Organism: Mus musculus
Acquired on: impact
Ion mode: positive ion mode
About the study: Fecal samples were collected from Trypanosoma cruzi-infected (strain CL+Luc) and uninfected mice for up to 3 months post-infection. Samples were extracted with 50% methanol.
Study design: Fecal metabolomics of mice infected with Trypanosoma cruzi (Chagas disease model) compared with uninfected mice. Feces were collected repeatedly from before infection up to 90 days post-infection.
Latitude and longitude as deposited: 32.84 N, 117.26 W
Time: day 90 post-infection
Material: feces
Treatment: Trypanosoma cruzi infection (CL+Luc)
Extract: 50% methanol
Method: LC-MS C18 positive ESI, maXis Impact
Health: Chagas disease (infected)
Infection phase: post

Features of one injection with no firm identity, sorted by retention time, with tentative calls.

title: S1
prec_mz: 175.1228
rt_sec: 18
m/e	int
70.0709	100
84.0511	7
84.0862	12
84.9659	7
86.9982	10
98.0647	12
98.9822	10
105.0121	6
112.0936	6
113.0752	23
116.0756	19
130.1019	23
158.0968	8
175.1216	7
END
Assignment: Precursor loses CH3NO to 130.1019. No confident formula. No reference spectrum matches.

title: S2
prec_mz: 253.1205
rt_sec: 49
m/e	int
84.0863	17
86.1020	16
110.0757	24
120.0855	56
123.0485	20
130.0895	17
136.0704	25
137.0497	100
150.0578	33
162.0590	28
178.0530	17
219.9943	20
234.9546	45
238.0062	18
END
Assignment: Ion formula probably C12H17N2O4+. This spectrum alone may not be enough to confirm it. Much of the strong signal is not assigned to this ion.

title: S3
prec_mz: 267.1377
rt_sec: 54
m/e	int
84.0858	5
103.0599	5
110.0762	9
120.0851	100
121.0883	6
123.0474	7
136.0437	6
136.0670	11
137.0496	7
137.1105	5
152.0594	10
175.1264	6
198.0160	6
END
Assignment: Ion formula probably C18H19O2+. This spectrum alone may not be enough to confirm it. Much of the strong signal is not assigned to this ion.

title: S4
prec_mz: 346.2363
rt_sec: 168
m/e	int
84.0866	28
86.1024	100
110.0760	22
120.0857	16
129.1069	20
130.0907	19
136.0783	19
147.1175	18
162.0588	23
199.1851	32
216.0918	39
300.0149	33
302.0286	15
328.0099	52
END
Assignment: Ion formula probably C16H32N3O5+. A better scan would help confirm this. Much of the strong signal is not assigned to this ion.

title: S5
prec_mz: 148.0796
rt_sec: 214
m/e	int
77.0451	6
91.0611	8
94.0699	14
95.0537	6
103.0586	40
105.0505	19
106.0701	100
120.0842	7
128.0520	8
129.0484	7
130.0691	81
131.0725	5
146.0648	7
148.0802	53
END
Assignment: C6H14NOS+; most likely C6H13NOS as [M+H]+. No structure assigned. A better scan would help confirm this. Estimated probability 0.77.
Peak formulas, by exact mass: 103.0586 C5H11S+ (CH3NO lost); 106.0701 C4H12NS+ (C2H2O lost); 120.0842 C5H14NS+ (CO lost); 130.0691 C6H12NS+ (H2O lost); 148.0802 C6H14NOS+ (precursor)

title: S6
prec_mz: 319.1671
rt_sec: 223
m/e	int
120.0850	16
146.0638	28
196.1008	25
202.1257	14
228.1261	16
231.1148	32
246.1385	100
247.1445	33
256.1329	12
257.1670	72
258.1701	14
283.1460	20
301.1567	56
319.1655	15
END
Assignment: Ion formula probably C17H23N2O4+. Estimated probability 0.71.
Peak formulas, by exact mass: 196.1008 C13H12N2+•; 228.1261 C14H16N2O+•; 231.1148 C13H15N2O2+ (C4H8O2 lost); 246.1385 C14H18N2O2+•; 257.1670 C16H21N2O+ (CH2O3 lost); 283.1460 C17H19N2O2+ (2 H2O lost); 301.1567 C17H21N2O3+ (H2O lost); 319.1655 C17H23N2O4+ (precursor)

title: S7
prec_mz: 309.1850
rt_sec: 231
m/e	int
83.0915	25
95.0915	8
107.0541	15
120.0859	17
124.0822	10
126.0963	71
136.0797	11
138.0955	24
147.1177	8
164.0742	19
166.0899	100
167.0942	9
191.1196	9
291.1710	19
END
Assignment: No confident formula. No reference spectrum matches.

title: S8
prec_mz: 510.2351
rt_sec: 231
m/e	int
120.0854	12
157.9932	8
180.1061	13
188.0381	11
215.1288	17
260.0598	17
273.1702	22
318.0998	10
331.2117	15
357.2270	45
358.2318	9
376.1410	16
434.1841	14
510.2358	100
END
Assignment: No confident formula. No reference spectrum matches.
